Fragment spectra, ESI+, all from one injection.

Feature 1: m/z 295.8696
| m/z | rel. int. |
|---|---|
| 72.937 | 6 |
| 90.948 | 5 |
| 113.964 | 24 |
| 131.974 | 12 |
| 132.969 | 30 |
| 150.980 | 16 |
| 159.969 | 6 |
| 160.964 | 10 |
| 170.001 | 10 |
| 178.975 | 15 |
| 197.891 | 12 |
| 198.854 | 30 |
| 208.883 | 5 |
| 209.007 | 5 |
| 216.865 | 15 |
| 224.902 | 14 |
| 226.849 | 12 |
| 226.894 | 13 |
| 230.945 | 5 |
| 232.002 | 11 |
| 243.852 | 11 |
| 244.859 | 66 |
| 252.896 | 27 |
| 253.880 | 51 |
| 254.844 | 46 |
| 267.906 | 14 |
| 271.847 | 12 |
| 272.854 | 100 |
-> Reads as inorganic or metal-containing ion. Retention 12.1 min.

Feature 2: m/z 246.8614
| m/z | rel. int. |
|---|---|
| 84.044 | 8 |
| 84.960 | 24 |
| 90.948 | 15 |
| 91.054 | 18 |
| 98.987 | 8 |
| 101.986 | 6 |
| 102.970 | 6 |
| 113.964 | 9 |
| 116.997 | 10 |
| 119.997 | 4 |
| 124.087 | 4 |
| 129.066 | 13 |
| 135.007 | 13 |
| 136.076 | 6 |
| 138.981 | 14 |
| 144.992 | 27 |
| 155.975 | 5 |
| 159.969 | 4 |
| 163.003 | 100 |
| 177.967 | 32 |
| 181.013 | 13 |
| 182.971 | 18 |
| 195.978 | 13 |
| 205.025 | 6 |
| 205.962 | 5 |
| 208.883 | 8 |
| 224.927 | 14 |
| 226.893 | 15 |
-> Reads as inorganic or metal-containing ion. Retention 12.1 min.

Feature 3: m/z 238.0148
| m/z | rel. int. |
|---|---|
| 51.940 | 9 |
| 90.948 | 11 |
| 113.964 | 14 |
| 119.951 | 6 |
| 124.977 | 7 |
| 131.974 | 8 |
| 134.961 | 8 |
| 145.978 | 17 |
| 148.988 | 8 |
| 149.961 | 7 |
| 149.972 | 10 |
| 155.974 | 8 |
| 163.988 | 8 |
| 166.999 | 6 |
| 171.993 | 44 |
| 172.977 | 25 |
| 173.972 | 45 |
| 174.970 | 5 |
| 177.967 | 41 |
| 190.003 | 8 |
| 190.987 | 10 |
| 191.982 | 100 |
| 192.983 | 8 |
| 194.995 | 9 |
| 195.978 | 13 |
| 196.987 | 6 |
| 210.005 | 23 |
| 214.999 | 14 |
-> Reads as inorganic or metal-containing ion. Retention 12.2 min.

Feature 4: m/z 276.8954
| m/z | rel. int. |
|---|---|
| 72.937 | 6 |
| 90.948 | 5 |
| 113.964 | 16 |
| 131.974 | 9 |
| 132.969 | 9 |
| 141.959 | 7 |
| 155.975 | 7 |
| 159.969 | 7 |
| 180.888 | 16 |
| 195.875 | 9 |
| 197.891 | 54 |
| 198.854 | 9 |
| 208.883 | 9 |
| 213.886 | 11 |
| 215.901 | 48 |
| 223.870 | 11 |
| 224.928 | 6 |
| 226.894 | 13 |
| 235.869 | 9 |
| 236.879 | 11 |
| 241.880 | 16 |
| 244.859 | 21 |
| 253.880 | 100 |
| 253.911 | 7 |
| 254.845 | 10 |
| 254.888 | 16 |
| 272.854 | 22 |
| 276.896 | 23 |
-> Reads as inorganic or metal-containing ion. Retention 12.2 min.

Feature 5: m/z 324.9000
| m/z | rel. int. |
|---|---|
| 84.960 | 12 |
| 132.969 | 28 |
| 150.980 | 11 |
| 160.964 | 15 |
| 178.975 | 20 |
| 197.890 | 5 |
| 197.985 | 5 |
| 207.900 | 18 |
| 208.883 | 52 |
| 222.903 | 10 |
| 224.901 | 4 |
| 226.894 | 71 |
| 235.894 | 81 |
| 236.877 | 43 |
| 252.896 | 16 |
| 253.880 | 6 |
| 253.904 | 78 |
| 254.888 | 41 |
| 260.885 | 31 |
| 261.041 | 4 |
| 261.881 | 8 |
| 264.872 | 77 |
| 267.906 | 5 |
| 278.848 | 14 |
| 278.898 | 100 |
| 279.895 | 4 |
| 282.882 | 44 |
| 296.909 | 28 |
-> Reads as inorganic or metal-containing ion. Retention 12.2 min.

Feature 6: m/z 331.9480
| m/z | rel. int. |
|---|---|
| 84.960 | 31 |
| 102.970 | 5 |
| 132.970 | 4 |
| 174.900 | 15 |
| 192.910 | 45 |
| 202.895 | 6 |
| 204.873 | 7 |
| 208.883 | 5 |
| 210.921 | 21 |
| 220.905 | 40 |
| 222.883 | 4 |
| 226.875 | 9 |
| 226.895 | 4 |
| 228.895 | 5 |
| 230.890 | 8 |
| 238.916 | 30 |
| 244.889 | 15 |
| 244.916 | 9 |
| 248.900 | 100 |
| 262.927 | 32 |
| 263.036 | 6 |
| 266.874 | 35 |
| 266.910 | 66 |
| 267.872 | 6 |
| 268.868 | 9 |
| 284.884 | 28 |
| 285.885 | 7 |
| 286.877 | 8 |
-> Reads as inorganic or metal-containing ion. Retention 12.2 min.

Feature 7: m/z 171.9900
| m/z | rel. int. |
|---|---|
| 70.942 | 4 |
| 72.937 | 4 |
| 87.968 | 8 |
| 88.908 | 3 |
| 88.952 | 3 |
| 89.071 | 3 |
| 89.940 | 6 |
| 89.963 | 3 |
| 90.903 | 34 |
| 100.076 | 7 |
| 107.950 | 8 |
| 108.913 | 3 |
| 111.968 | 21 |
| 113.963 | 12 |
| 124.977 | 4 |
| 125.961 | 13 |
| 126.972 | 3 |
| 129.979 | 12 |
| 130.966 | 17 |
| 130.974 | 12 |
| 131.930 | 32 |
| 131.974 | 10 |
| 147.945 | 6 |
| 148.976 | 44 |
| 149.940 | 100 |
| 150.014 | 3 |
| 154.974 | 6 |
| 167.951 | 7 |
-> Reads as inorganic or metal-containing ion. Retention 12.2 min.

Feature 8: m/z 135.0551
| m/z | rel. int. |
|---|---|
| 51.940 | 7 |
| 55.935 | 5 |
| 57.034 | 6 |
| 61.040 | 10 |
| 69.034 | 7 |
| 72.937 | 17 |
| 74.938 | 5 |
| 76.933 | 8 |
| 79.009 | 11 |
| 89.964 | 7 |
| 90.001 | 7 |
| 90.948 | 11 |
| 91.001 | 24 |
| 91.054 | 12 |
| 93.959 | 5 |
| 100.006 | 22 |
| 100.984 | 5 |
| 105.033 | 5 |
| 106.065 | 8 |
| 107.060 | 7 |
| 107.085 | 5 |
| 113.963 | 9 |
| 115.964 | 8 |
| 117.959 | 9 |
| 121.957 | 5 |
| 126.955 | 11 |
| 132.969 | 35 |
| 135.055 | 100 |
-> Ion formula probably C7H7N2O+. This spectrum alone may not be enough to confirm it. Retention 12.2 min.

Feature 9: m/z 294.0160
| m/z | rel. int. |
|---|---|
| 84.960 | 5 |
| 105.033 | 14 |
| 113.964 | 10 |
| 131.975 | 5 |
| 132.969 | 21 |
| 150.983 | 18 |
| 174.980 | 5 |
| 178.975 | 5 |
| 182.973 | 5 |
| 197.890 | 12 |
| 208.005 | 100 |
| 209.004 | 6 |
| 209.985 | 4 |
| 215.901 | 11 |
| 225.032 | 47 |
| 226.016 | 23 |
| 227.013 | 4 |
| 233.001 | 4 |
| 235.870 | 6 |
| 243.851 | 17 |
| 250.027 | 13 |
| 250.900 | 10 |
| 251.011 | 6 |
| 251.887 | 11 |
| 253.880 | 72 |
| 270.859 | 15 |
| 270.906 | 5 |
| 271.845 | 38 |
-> Reads as inorganic or metal-containing ion. Retention 12.2 min.

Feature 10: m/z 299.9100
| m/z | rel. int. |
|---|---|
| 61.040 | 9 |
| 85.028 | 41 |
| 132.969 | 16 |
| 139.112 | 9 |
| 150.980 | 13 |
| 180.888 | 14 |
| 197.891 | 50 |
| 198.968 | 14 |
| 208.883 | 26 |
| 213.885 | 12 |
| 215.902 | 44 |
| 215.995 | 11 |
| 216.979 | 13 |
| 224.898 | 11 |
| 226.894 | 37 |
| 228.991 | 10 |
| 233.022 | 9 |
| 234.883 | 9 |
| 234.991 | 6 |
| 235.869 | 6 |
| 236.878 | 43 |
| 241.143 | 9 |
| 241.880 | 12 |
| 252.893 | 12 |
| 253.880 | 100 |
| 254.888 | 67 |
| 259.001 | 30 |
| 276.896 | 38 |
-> Reads as inorganic or metal-containing ion. Retention 12.2 min.

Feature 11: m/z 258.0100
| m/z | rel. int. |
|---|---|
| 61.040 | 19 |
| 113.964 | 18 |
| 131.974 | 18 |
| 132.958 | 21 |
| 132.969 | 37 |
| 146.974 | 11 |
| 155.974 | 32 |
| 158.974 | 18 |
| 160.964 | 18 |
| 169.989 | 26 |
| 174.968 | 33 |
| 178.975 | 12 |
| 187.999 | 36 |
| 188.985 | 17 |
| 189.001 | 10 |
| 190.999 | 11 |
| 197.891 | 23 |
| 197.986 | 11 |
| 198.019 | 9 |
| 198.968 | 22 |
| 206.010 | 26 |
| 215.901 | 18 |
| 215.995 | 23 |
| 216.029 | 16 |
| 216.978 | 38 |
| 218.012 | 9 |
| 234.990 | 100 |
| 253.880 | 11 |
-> Reads as inorganic or metal-containing ion. Retention 12.2 min.

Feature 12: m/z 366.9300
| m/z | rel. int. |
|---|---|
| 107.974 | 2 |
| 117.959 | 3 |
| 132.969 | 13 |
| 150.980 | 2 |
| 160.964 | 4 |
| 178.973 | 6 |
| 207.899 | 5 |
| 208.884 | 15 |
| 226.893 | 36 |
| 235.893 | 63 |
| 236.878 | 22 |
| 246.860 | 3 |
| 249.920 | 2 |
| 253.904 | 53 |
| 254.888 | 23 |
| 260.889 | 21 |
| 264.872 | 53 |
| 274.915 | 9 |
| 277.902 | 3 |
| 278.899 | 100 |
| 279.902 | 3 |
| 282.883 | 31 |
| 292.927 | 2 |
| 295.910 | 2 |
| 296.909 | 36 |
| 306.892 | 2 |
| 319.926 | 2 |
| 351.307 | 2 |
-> Reads as inorganic or metal-containing ion. Retention 12.2 min.

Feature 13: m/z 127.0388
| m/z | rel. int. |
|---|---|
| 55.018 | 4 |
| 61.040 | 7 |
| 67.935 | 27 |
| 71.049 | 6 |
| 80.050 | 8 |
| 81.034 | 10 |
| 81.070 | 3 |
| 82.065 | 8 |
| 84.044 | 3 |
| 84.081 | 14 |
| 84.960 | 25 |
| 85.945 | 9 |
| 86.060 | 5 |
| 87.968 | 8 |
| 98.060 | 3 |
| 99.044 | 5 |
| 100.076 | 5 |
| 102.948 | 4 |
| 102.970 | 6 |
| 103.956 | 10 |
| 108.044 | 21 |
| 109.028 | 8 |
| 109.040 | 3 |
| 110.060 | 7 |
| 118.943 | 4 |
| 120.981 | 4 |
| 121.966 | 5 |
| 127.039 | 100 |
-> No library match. No confident formula. Neutral losses: H2O to 109.028, CO to 99.044, CH2O2 to 81.034. Fragments with one fitting formula: 109.028 C6H5O2+, 99.044 C5H7O2+, 81.034 C5H5O+, 71.049 C4H7O+, 55.018 C3H3O+. Retention 12.2 min.

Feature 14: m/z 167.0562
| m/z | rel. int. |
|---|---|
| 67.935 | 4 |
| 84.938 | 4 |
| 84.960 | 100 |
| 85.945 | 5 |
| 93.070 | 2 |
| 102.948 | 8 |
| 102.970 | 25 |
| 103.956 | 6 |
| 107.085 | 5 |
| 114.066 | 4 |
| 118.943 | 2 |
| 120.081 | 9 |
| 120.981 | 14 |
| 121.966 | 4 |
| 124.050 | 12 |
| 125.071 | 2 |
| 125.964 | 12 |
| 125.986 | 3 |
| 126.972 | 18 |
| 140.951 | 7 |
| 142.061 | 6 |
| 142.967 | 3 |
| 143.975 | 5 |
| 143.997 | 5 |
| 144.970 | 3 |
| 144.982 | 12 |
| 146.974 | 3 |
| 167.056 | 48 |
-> Ion C6H7N4O2+, likely [M+H]+ of C6H6N4O2; structure open. Much of the strong signal is not assigned to this ion. Retention 12.2 min.

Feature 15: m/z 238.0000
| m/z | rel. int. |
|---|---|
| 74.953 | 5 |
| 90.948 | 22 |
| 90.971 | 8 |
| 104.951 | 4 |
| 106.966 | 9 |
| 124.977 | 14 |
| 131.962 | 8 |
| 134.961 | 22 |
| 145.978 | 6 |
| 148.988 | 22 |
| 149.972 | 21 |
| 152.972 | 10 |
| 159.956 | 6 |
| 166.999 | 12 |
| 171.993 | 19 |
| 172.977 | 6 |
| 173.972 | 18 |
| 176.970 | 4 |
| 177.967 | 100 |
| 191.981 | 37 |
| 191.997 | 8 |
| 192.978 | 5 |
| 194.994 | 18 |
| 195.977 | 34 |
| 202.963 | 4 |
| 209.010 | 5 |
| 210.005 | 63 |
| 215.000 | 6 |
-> Reads as inorganic or metal-containing ion. Retention 12.3 min.

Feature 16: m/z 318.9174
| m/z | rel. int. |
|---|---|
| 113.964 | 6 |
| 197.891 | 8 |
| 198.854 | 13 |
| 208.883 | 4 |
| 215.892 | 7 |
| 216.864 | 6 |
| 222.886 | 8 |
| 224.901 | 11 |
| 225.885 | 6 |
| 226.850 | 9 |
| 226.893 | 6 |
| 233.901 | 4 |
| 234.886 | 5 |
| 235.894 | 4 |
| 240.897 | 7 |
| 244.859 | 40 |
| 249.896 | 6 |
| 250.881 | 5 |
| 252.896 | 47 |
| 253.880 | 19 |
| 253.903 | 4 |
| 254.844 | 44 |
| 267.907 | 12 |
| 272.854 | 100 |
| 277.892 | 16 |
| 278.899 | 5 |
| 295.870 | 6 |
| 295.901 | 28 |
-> Reads as inorganic or metal-containing ion. Retention 12.3 min.

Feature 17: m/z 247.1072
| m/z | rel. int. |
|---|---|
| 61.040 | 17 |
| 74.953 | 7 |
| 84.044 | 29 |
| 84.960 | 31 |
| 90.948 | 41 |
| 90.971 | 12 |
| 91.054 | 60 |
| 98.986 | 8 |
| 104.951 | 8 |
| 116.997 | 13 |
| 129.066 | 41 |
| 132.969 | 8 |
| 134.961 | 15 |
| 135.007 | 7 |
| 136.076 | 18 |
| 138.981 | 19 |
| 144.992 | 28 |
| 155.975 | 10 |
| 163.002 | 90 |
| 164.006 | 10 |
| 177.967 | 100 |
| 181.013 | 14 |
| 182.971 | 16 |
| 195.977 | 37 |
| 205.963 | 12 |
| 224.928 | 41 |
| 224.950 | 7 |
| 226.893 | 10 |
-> Ion formula C13H15N2O3+; adduct and structure open. Much of the strong signal is not assigned to this ion. Retention 12.3 min.

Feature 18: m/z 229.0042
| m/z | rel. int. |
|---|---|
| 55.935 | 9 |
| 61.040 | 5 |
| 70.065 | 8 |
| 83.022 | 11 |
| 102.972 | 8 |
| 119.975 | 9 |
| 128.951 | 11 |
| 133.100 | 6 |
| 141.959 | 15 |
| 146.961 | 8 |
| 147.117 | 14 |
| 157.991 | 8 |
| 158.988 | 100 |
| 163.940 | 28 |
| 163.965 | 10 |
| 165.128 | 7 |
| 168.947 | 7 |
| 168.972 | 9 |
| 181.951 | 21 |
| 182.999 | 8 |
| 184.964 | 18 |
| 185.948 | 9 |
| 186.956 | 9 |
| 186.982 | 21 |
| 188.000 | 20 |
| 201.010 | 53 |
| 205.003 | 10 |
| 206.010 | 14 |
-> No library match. No confident formula. Neutral losses: CO to 201.010. Retention 12.3 min.

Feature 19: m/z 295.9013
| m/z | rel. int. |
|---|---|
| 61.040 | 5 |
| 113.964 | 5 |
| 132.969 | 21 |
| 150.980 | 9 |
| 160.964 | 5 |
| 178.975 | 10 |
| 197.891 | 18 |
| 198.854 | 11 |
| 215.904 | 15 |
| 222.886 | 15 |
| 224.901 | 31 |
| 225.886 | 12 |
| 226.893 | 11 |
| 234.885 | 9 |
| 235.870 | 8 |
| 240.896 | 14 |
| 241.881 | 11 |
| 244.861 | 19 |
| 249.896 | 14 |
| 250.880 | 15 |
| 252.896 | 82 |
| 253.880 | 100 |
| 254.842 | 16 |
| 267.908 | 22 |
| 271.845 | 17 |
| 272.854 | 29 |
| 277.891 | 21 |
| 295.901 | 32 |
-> Reads as inorganic or metal-containing ion. Retention 12.3 min.

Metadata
Sample origin: Homo sapiens
Instrument: Q Exactive
Study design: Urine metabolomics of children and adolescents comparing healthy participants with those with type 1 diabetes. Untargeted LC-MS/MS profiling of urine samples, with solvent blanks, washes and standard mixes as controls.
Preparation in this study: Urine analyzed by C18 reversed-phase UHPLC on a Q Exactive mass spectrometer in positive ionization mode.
Run details: material: urine; clinical group: type 1 diabetes; method: C18 RP-UHPLC positive mode, Q Exactive
Data set: SEED Grants - - Urine
